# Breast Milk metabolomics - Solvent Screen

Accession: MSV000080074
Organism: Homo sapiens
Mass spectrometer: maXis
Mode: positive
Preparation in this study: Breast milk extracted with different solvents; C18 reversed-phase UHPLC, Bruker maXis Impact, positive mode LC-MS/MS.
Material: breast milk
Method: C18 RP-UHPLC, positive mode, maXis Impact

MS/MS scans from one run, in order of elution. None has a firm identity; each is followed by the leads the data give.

{"title": "F1", "rtSeconds": 31, "precMz": 247.1673, "ms2": [[189.113, 2], [165.114, 7, "C8H13N4+ (C4H6N2 lost)"], [149.089, 2], [148.087, 27, "C8H10N3+ (C4H9N3 lost)"], [125.089, 9], [124.087, 100, "C6H10N3+"], [108.064, 1], [107.060, 11, "C6H7N2+"], [83.061, 1]]}
Assignment: Tentative composition C12H19N6+.

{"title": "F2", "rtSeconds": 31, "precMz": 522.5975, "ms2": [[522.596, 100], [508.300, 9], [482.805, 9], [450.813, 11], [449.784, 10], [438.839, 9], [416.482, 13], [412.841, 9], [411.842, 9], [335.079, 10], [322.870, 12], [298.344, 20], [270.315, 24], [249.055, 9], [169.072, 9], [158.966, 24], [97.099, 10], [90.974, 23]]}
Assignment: Tentative composition C36H76N+.

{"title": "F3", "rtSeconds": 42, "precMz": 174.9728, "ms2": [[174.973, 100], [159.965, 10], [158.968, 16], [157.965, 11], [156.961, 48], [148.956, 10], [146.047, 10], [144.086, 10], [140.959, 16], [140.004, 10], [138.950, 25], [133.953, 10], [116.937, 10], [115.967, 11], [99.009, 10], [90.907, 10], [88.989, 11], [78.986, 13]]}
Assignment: Formula: undetermined. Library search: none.

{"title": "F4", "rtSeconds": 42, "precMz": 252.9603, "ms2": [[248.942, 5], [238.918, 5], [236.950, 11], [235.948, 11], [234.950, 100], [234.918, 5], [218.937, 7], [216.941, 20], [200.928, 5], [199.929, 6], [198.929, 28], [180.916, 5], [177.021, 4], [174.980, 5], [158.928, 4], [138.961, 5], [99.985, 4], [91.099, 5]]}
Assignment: Losses from the precursor: H2O to 234.950, 2 H2O to 216.941, 3 H2O to 198.929. Formula: undetermined. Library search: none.

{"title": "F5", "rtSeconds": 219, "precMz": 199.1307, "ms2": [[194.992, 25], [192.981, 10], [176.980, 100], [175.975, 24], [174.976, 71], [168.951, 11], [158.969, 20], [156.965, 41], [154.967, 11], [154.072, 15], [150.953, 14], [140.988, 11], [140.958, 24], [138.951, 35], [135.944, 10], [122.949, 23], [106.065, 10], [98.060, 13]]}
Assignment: Losses from the precursor: C2H7N to 154.072. Formula: undetermined. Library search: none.

{"title": "F6", "rtSeconds": 242, "precMz": 292.1700, "ms2": [[267.804, 11], [260.917, 23], [247.106, 17], [231.078, 11], [229.100, 100, "C18H13+ (C2H9NO lost)"], [228.094, 46], [221.935, 12], [219.116, 20, "C17H15+ (C3H7NO lost)"], [216.097, 13], [204.093, 40], [203.083, 26], [202.082, 14], [191.087, 19, "C15H11+"], [178.078, 16], [145.052, 18], [133.969, 16], [91.056, 23], [90.980, 11]]}
Assignment: Tentative composition C20H22NO+.
Candidates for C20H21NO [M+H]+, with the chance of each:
  Cotriptyline, CN(C)CC(=O)C=C1c2ccccc2CCc2ccccc21 0.47
  not listed 0.53

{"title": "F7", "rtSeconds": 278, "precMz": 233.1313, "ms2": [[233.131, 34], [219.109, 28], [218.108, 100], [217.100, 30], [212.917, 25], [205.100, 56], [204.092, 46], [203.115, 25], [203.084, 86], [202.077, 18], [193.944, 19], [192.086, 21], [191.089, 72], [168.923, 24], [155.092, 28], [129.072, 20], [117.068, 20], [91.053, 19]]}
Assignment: Composition C18H17+; not identified further. A better scan would help confirm this. Some main peaks are unassigned, so the spectrum may be mixed.

{"title": "F8", "rtSeconds": 280, "precMz": 669.3661, "ms2": [[558.705, 6], [486.498, 5], [479.112, 6], [470.799, 5], [459.920, 6], [459.835, 6], [452.295, 5], [450.323, 6], [362.804, 6], [279.195, 30], [278.770, 5], [278.190, 100], [233.132, 21, "C18H17+"], [191.085, 11, "C15H11+"], [159.082, 6, "C11H11O+"], [155.085, 5, "C12H11+"], [117.072, 5], [84.083, 7]]}
Assignment: Tentative composition C42H50N2NaO4+. A better scan would help confirm this.
Candidates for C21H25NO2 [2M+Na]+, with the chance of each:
  CN(C)CCCC1(OC=O)c2ccccc2CCc2ccccc21 (in silico) 0.12
  not listed 0.88

{"title": "F9", "rtSeconds": 393, "precMz": 731.5990, "ms2": [[643.568, 10], [599.362, 9], [570.024, 10], [567.782, 9], [499.772, 7], [492.268, 8], [488.798, 8], [483.806, 8], [474.303, 10], [464.420, 10, "C26H59NO3P+"], [459.336, 8, "C24H48N2O4P+"], [458.816, 10], [458.757, 8], [392.816, 12], [320.187, 8], [185.077, 8], [184.074, 100], [162.102, 8]]}
Assignment: Tentative composition C41H84N2O6P+. A better scan would help confirm this.

{"title": "F10", "rtSeconds": 428, "precMz": 279.1595, "ms2": [[167.034, 1], [151.028, 1], [150.027, 11], [149.024, 100, "C8H5O3+"], [122.032, 2], [121.028, 11, "C7H5O2+"], [93.032, 1]]}
Assignment: Tentatively Dibutyl phthalate, CCCCOC(=O)c1ccccc1C(=O)OCCCC or a related isomer (C16H22O4, [M+H]+).
Candidates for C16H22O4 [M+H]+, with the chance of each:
  Dibutyl phthalate, CCCCOC(=O)c1ccccc1C(=O)OCCCC 0.52
  Diisobutyl phthalate, CC(C)COC(=O)c1ccccc1C(=O)OCC(C)C 0.15
  MEHP, CCCCC(CC)COC(=O)c1ccccc1C(=O)O 0.03
  not listed 0.30

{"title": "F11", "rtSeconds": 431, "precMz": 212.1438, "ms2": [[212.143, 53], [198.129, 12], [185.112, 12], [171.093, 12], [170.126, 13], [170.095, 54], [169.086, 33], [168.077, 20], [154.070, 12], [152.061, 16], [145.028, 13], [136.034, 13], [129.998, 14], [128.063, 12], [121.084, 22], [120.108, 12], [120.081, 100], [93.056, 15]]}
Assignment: Ion C15H18N+, likely [M+H]+ of C15H17N; structure open.

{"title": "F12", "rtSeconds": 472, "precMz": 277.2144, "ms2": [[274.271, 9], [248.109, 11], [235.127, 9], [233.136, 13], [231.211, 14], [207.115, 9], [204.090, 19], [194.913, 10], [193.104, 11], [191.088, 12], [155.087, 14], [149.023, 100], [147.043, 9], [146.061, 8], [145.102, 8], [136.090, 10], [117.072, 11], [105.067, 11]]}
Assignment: Tentative composition C16H30NaO2+. This ion alone may not settle the call. Some main peaks are unassigned, so the spectrum may be mixed.

{"title": "F13", "rtSeconds": 499, "precMz": 273.2211, "ms2": [[273.221, 100, "C19H29O+ (precursor)"], [258.198, 51], [201.163, 61, "C15H21+ (C4H8O lost)"], [189.163, 23, "C14H21+ (C5H8O lost)"], [189.125, 28, "C13H17O+ (C6H12 lost)"], [188.117, 24], [163.111, 66, "C11H15O+"], [162.103, 24], [158.108, 25], [149.096, 47, "C10H13O+"], [145.102, 22, "C11H13+"], [135.081, 28, "C9H11O+"], [111.080, 59, "C7H11O+"], [109.100, 26, "C8H13+"], [107.087, 23, "C8H11+"], [97.063, 51, "C6H9O+"], [93.071, 50, "C7H9+"], [91.053, 29, "C7H7+"]]}
Assignment: Ion C19H29O+, likely [M+H]+ of C19H28O; structure open.
Candidates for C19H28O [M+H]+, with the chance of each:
  CC(C)C1=C2CCC3(C)CCC(=O)C=C3CC2(C)CC1 0.07
  CC1=C2CC3CCC(C4CCCC4)C2(CC1=O)C3(C)C 0.04
  not listed 0.89

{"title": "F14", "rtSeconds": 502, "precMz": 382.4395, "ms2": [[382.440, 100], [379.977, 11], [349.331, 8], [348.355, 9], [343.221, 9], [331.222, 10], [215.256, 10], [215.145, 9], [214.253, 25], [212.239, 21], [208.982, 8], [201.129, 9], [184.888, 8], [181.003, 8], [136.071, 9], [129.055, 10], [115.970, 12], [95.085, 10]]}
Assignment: Tentative composition C26H56N+.

{"title": "F15", "rtSeconds": 512, "precMz": 282.2203, "ms2": [[282.221, 66, "C20H28N+ (precursor)"], [224.144, 9, "C16H18N+ (C4H10 lost)"], [211.138, 17], [210.882, 6], [210.128, 14, "C15H16N+ (C5H12 lost)"], [193.946, 7], [192.880, 7], [191.894, 6], [170.092, 8], [135.100, 10], [134.096, 100, "C9H12N+"], [133.098, 6], [131.088, 6], [120.095, 7], [106.065, 13, "C7H8N+"], [98.068, 7], [93.056, 10], [85.028, 7]]}
Assignment: Ion C20H28N+, likely [M+H]+ of C20H27N; structure open.
Candidates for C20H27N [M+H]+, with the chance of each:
  DBDPA, CC(C)(C)c1ccc(Nc2ccc(C(C)(C)C)cc2)cc1 0.22
  N-phenyl-4-(2,4,4-trimethylpentan-2-yl)aniline, CC(C)(C)CC(C)(C)c1ccc(Nc2ccccc2)cc1 0.11
  not listed 0.67

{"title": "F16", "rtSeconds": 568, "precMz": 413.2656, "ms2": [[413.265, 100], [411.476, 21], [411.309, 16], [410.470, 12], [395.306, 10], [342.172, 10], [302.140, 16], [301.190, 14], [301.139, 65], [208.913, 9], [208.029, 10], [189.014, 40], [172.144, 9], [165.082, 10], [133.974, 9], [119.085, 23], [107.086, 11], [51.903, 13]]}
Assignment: Tentatively Diisooctyl phthalate, CC(C)CCCCCOC(=O)c1ccccc1C(=O)OCCCCCC(C)C or a related isomer (C24H38O4, [M+Na]+).

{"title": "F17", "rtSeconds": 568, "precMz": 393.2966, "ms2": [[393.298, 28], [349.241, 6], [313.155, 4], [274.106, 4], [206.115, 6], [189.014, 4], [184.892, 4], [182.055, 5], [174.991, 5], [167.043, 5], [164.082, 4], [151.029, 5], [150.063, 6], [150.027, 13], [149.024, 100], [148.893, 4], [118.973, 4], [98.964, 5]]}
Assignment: Tentative composition C22H42NaO4+. This spectrum alone may not be enough to confirm it.

{"title": "F18", "rtSeconds": 589, "precMz": 247.1665, "ms2": [[228.234, 8], [206.112, 8], [191.107, 9], [174.095, 9], [165.109, 10], [164.090, 8], [159.127, 11], [155.081, 11], [149.083, 11, "C7H9N4+ (C5H10N2 lost)"], [148.087, 39, "C8H10N3+ (C4H9N3 lost)"], [143.074, 9], [134.059, 8], [125.091, 46], [124.087, 100, "C6H10N3+"], [121.105, 12], [116.049, 9, "C8H6N+"], [107.061, 23, "C6H7N2+"], [83.069, 9]]}
Assignment: Tentative composition C12H19N6+.

{"title": "F19", "rtSeconds": 595, "precMz": 354.3720, "ms2": [[354.372, 100], [309.192, 5], [286.299, 6], [285.300, 15], [284.292, 38, "C18H38NO+ (C5H10 lost)"], [230.136, 4], [214.215, 6, "C13H28NO+"], [186.101, 5], [159.059, 5], [158.150, 7], [150.052, 5], [124.088, 5], [107.056, 5], [102.092, 4, "C5H12NO+"], [95.089, 6], [89.080, 5], [88.113, 6, "C5H14N+"], [88.076, 8, "C4H10NO+"]]}
Assignment: Ion C23H48NO+, likely [M+H]+ of C23H47NO; structure open. Likely class: Fatty Acyls.
Candidates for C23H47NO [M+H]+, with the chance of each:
  amylamine-C18:0, CCCCCCCCCCCCCCCCCC(=O)NCCCCC 0.10
  N-(3-methylbutyl)octadecanamide, CCCCCCCCCCCCCCCCCC(=O)NCCC(C)C 0.08
  not listed 0.82

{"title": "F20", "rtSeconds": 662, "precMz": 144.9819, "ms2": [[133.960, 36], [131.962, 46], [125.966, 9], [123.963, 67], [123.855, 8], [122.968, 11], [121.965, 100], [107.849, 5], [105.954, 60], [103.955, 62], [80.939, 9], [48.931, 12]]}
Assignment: Reads as inorganic or metal-containing ion.

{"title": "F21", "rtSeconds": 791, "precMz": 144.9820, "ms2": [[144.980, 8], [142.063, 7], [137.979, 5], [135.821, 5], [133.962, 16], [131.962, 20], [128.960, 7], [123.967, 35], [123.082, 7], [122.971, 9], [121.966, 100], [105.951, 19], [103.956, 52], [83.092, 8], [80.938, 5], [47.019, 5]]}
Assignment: Reads as inorganic or metal-containing ion.

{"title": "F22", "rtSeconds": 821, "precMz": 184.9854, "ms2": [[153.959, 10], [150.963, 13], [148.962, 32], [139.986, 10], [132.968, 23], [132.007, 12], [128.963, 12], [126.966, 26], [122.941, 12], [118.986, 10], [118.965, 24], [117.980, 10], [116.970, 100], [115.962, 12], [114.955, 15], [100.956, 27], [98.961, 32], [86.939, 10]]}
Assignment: Reads as inorganic or metal-containing ion.

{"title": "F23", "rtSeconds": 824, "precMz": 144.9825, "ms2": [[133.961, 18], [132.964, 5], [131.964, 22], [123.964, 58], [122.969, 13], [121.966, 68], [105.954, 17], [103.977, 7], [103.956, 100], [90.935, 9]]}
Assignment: Reads as inorganic or metal-containing ion.
